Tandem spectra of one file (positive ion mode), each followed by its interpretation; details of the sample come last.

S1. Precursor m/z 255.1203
over 25%: 255.1200 [precursor]
5 to 25%: 93.0700 [C7H9+], 107.0856 [C8H11+], 109.0649 [C7H9O+], 123.0807 [C8H11O+], 133.1012 [C10H13+], 139.0752 [C8H11O2+], 149.0959 [C10H13O+], 177.0912 [C11H13O2+], 177.1273, 195.1015 [C11H15O3+], 201.1275, 219.1386, 237.1477
ID: Best ion formula, uncertain: C11H20NaO5+. Eluted at 5.8 min.

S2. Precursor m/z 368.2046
over 25%: 210.1101 [C9H17NNaO3+], 336.1785 [C16H27NNaO5+], 368.2053 [precursor]
5 to 25%: 181.0835 [C8H14NaO3+], 194.1152 [C9H17NNaO2+], 196.0945 [C8H15NNaO3+]
up to 5%: 89.0598 [C4H9O2+]
ID: Best ion formula, uncertain: C17H31NNaO6+. Eluted at 6.3 min.

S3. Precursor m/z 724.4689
over 25%: 89.0598 [C4H9O2+], 133.0859 [C6H13O3+]
5 to 25%: 81.0700 [C6H9+], 87.0441 [C4H7O2+], 99.0804 [C6H11O+], 131.0703 [C6H11O3+], 143.1067 [C8H15O2+], 177.1122 [C8H17O4+], 187.1328 [C10H19O3+]
up to 5%: 231.1597 [C12H23O4+], 707.4445 [C32H67O16+]
ID: Best ion formula, uncertain: C32H70NO16+. Eluted at 5.8 min.
Ranked candidates for C32H66O16 [M+NH4]+: OCCOCCOCCOCCOCCOCCOCCOCCCCOCCOCCOCCOCCOCCOCCOCCO (in silico) 11%; CCOCCOCCOCCOCCOCCOCCOCCOCCOCCOCCOCCOCCOCCOCCOCCO 4%; something else 85%

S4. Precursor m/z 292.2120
over 25%: 107.0857 [C8H11+], 113.0597 [C6H9O2+], 123.1169 [C9H15+], 169.1222
5 to 25%: 81.0703 [C6H9+], 95.0857 [C7H11+], 131.0697 [C6H11O3+], 133.1016 [C10H13+], 151.1121 [C10H15O+], 159.0655 [C7H11O4+], 199.1329 [C11H19O3+], 202.1162, 247.1549 [C12H23O5+], 257.1389
ID: Best ion formula, uncertain: C14H30NO5+. Eluted at 6.1 min.

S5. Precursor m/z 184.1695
over 25%: 184.1696 [precursor]
5 to 25%: 127.1118 [C8H15O+]
up to 5%: 83.0857 [C6H11+], 93.0699 [C7H9+], 94.0731, 102.0549, 109.1013 [C8H13+], 113.1072, 121.0648, 122.0681, 124.0756, 124.0841, 142.0502, 156.1384 [C9H18NO+]
ID: Best ion formula, uncertain: C11H22NO+. Eluted at 5.6 min.

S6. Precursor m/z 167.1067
over 25%: 84.9598, 107.0855 [C8H11+], 135.0804 [C9H11O+], 167.1066 [precursor]
5 to 25%: 79.0544 [C6H7+], 81.0700 [C6H9+], 85.0285 [C4H5O2+], 93.0699 [C7H9+], 102.9703, 109.0648 [C7H9O+], 117.0699 [C9H9+], 120.9809, 125.0709, 149.0961 [C10H13O+]
ID: Likely formula C10H14O2 ([M+H]+, ion C10H15O2+). Eluted at 6.3 min.
Ranked candidates for C10H14O2 [M+H]+: methyl 3-cyclohexylprop-2-ynoate, COC(=O)C#CC1CCCCC1 7%; 3-methoxy-3a,4,5,6,7,7a-hexahydroinden-1-one, COC1=CC(=O)C2CCCCC12 6%; something else 87%

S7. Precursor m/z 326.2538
over 25%: 117.0911 [C6H13O2+], 175.1330 [C9H19O3+], 309.2274 [C15H33O6+]
5 to 25%: 115.0754 [C6H11O2+], 193.1436 [C9H21O4+], 233.1750 [C12H25O4+]
ID: Tentatively PPG (5), CC(O)COC(C)COC(C)COC(C)COC(C)CO or a related isomer (C15H32O6, [M+NH4]+). Class: Organooxygen compounds. Eluted at 5.5 min.
Ranked candidates for C15H32O6 [M+NH4]+: PPG (5), CC(O)COC(C)COC(C)COC(C)COC(C)CO 33%; OCCCOCCCOCCCOCCCOCCCO 22%; CC(O)COCC(C)OCC(C)OCC(C)OCC(C)O (in silico) 6%; CC(O)COC(C)COCC(C)OCC(C)OCC(C)O 4%; CC(O)COCC(C)OC(C)COCC(C)OC(C)CO 3%; something else 32%

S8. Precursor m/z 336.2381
over 25%: 129.0547 [C6H9O3+], 147.0653 [C6H11O4+], 167.1069 [C10H15O2+]
5 to 25%: 85.0650 [C5H9O+], 101.0598 [C5H9O2+], 107.0855 [C8H11+], 111.0441 [C6H7O2+], 121.1012 [C9H13+], 149.0963 [C10H13O+], 166.1230 [C10H16NO+], 201.1117, 291.1810 [C14H27O6+], 318.2076, 319.1824
ID: Likely formula C16H30O6 ([M+NH4]+, ion C16H34NO6+). Eluted at 5.5 min.

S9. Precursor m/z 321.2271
over 25%: 87.0442 [C4H7O2+]
ID: Likely formula C16H32O6 ([M+H]+, ion C16H33O6+). Eluted at 6.3 min.

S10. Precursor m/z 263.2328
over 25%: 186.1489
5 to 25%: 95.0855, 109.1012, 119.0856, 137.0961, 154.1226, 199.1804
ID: Tentative formulas, best first: C13H31N2O3+ (80% of fragment height). If C13H31N2O3+: fragment formulas: 199.1804 C11H23N2O+, 186.1489 C10H20NO2+, 137.0961 C9H13O+, 119.0856 C9H11+, 109.1012 C8H13+, 95.0855 C7H11+. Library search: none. Eluted at 5.9 min.

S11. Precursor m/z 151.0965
over 25%: 89.0598 [C4H9O2+ (*CCOCCO)]
5 to 25%: 100.0244, 107.0856, 109.0762, 128.0193
up to 5%: 91.0543, 105.0035, 105.0700, 110.0602
ID: Likely Triethylene glycol, OCCOCCOCCO (C6H14O4, [M+H]+). Class: Organooxygen compounds. Eluted at 5.4 min.
Ranked candidates for C6H14O4 [M+H]+: Triethylene glycol, OCCOCCOCCO 80%; something else 20%

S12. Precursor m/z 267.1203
over 25%: 267.1204 [precursor]
5 to 25%: 81.0700 [C6H9+], 93.0699 [C7H9+], 107.0856 [C8H11+], 119.0855 [C9H11+], 121.1011 [C9H13+], 165.0910 [C10H13O2+], 175.1483, 189.1276, 203.1431, 207.1380, 221.1535, 231.1381, 249.1486
ID: Best ion formula, uncertain: C12H20NaO5+. The call may need more than this one scan. Eluted at 5.9 min.

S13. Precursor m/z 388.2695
over 25%: 205.1223 [C13H17O2+], 233.1174, 251.1277, 267.1591, 289.1799 [C18H25O3+], 307.1905 [C18H27O4+], 325.2011 [C18H29O5+], 388.2696 [precursor]
5 to 25%: 241.1434 [C13H21O4+], 245.1539, 261.1853 [C17H25O2+], 263.1642, 285.1697 [C15H25O5+], 343.2115 [C18H31O6+]
ID: Best ion formula, uncertain: C20H38NO6+. Eluted at 5.7 min.

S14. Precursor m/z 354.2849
over 25%: 117.0911 [C6H13O2+], 175.1330 [C9H19O3+], 309.2273 [C15H33O6+], 322.1626
5 to 25%: 87.0442 [C4H7O2+], 89.0597 [C4H9O2+], 133.0860 [C6H13O3+], 143.1067 [C8H15O2+], 149.0962 [C10H13O+], 193.1436 [C9H21O4+], 224.1257, 233.1753, 337.1271, 337.2213
ID: Best ion formula, uncertain: C17H40NO6+. Eluted at 5.6 min.

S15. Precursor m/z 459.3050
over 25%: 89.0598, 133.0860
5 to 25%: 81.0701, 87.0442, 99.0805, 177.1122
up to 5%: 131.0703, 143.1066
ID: Small ions: 133.0860 C6H13O3+, 99.0805 C6H11O+, 89.0598 C4H9O2+, 87.0442 C4H7O2+, 81.0701 C6H9+. Often a marker: 133.0860 (polyethylene glycol unit), 89.0598 (polyethylene glycol unit); isomers are possible. No confident formula. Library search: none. Eluted at 6.1 min.

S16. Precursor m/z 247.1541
over 25%: 113.0597 [C6H9O2+], 124.1202
5 to 25%: 107.0855 [C8H11+], 108.0889, 123.1168 [C9H15+], 124.0870, 131.0703 [C6H11O3+], 152.1152, 170.1258
ID: Likely formula C12H22O5 ([M+H]+, ion C12H23O5+). Eluted at 6.0 min.

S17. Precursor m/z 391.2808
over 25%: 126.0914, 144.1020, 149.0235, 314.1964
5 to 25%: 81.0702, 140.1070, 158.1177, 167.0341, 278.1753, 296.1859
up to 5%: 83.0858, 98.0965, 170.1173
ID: Small ions: 158.1177 C8H16NO2+, 144.1020 C7H14NO2+, 140.1070 C8H14NO+, 126.0914 C7H12NO+, 81.0702 C6H9+. No confident formula. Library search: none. Eluted at 6.2 min.

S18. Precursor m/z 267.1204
over 25%: 207.0993 [C10H16NaO3+], 209.1171 [C12H17O3+], 231.1379, 249.1485, 267.1206 [precursor]
5 to 25%: 99.0441 [C5H7O2+], 107.0855 [C8H11+], 123.0804 [C8H11O+], 149.0962 [C10H13O+], 167.1066 [C10H15O2+], 189.1275, 191.1066 [C12H15O2+], 203.1432, 207.1376
ID: Likely formula C12H20O5 ([M+Na]+, ion C12H20NaO5+). This scan alone may not settle the call. Eluted at 5.4 min.

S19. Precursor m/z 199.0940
over 25%: 199.0942 [precursor]
5 to 25%: 93.0699 [C7H9+], 107.0855 [C8H11+], 121.1012, 123.0803 [C8H11O+], 139.0754 [C8H11O2+], 181.1222
up to 5%: 95.0856 [C7H11+], 99.0441 [C5H7O2+], 111.0804 [C7H11O+], 135.1170, 139.1118, 153.0911, 181.0856
ID: Best ion formula, uncertain: C8H16NaO4+. Eluted at 5.3 min.

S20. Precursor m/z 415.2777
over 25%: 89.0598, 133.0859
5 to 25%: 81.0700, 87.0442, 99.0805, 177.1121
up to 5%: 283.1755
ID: Small ions: 133.0859 C6H13O3+, 99.0805 C6H11O+, 89.0598 C4H9O2+, 87.0442 C4H7O2+, 81.0700 C6H9+. Often a marker: 133.0859 (polyethylene glycol unit), 89.0598 (polyethylene glycol unit); isomers are possible. No confident formula. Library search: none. Eluted at 6.0 min.

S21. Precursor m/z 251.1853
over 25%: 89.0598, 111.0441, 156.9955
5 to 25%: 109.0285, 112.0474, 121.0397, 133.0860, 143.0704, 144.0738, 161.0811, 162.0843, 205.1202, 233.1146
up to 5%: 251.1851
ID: Composition C12H27O5+; not identified further. Eluted at 5.8 min.

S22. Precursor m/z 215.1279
over 25%: 109.1013 [C8H13+], 133.1012 [C10H13+], 151.1118 [C10H15O+], 215.1280 [precursor]
5 to 25%: 81.0700 [C6H9+], 91.0542 [C7H7+], 105.0700 [C8H9+], 107.0856 [C8H11+], 137.0962 [C9H13O+], 154.1227, 161.0962 [C11H13O+], 172.1334, 179.1068 [C11H15O2+], 197.1167 [C11H17O3+]
ID: A weak lead: FA 11:2;O2, C11H18O4, [M+H]+. Eluted at 6.1 min.

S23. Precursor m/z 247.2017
over 25%: 124.0869, 170.1176 [C9H16NO2+], 202.1437 [C10H20NO3+]
5 to 25%: 97.1012 [C7H13+], 107.0855 [C8H11+], 113.0597 [C6H9O2+], 125.0961 [C8H13O+], 131.0704 [C6H11O3+], 135.0805 [C9H11O+], 153.0910, 203.1278
ID: Best ion formula, uncertain: C12H27N2O3+. Eluted at 5.7 min.

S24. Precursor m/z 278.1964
over 25%: 113.0598 [C6H9O2+], 115.0754 [C6H11O2+]
5 to 25%: 97.0649 [C6H9O+], 101.0598 [C5H9O2+], 105.0698 [C8H9+], 121.1012 [C9H13+], 151.0755 [C9H11O2+], 161.0811 [C7H13O4+], 161.1332 [C12H17+], 174.1495 [C9H20NO2+], 183.1016 [C10H15O3+], 215.1279 [C11H19O4+], 260.1039, 261.1147
ID: Likely formula C13H24O5 ([M+NH4]+, ion C13H28NO5+). This scan alone may not settle the call. Eluted at 5.7 min.

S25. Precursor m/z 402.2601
over 25%: 154.1227 [C9H16NO+], 172.1333 [C9H18NO2+]
5 to 25%: 109.1013 [C8H13+], 137.0963 [C9H13O+], 140.1070 [C8H14NO+], 158.1178 [C8H16NO2+], 170.1178 [C9H16NO2+], 197.1284 [C10H17N2O2+], 215.1392 [C10H19N2O3+], 306.2068 [C18H28NO3+], 324.2176 [C18H30NO4+], 342.2276 [C18H32NO5+]
ID: Best ion formula, uncertain: C19H36N3O6+. Eluted at 6.1 min.

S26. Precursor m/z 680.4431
over 25%: 89.0598 [C4H9O2+], 133.0860 [C6H13O3+]
5 to 25%: 87.0442 [C4H7O2+], 99.0805 [C6H11O+], 131.0703 [C6H11O3+], 143.1068 [C8H15O2+], 177.1123 [C8H17O4+], 663.4168 [C30H63O15+]
up to 5%: 81.0700 [C6H9+]
ID: Tentatively OCCOCCOCCOCCOCCOCCOCCCCOCCOCCOCCOCCOCCOCCOCCO or a related isomer (C30H62O15, [M+NH4]+). Class: Organooxygen compounds. Eluted at 5.7 min.
Ranked candidates for C30H62O15 [M+NH4]+: CCOCCOCCOCCOCCOCCOCCOCCOCCOCCOCCOCCOCCOCCOCCO 30%; OCCOCCOCCOCCOCCOCCOCCCCOCCOCCOCCOCCOCCOCCOCCO 17%; something else 53%

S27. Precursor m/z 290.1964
over 25%: 105.0335 [C7H5O+], 107.0856 [C8H11+], 133.1014 [C10H13+], 167.1064, 170.1543 [C10H20NO+], 171.1577
5 to 25%: 121.1016 [C9H13+], 123.1170 [C9H15+], 151.1118 [C10H15O+], 169.1227 [C10H17O2+], 195.1019 [C11H15O3+], 255.1230, 272.1650, 272.2010
ID: Best ion formula, uncertain: C14H28NO5+. This scan alone may not settle the call. Eluted at 5.4 min.

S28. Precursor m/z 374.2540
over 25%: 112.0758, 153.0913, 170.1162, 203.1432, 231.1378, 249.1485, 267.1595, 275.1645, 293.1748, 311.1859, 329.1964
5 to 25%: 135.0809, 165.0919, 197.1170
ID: Reads as calcium adduct ion (CaC14H39N4O3Na+). Eluted at 5.3 min.

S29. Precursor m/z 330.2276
over 25%: 107.0857 [C8H11+], 109.0649 [C7H9O+], 123.0806 [C8H11O+], 131.0857 [C10H11+], 135.0804 [C9H11O+], 137.1324 [C10H17+], 149.0962 [C10H13O+], 165.0912 [C10H13O2+], 167.1067 [C10H15O2+], 211.0968, 227.1277 [C12H19O4+], 249.1488 [C15H21O3+], 267.1595 [C15H23O4+], 285.1693 [C15H25O5+]
ID: Likely formula C17H28O5 ([M+NH4]+, ion C17H32NO5+). Eluted at 6.1 min.

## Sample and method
Source given for the study: environmental samples
MS platform: Q Exactive
Study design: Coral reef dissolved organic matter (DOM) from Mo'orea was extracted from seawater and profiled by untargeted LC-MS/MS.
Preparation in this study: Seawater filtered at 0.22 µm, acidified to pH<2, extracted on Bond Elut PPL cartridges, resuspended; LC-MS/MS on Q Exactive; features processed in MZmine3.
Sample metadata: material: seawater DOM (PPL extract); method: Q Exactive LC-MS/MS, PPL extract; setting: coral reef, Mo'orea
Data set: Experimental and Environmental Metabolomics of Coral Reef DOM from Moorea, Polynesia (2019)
